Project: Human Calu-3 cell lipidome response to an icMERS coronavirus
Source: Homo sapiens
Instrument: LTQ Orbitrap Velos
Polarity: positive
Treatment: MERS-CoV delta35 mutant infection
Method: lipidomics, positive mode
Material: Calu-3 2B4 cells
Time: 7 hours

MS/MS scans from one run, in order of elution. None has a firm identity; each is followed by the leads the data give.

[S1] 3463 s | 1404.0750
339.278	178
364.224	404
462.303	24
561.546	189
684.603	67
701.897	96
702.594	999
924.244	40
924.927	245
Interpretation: Ion formula probably C78H153N2O14P2+. Another ion of the same compound would help confirm this. Some main peaks are unassigned, so the spectrum may be mixed.

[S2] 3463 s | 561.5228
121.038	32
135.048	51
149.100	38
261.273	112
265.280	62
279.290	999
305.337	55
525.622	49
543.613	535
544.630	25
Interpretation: Ion formula probably C37H69O3+. A better scan would help confirm this. Some main peaks are unassigned, so the spectrum may be mixed.

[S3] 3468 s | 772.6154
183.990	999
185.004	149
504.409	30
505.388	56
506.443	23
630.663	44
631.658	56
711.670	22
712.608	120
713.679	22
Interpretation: Ion formula probably C44H87NO7P+. Some main peaks are unassigned, so the spectrum may be mixed.
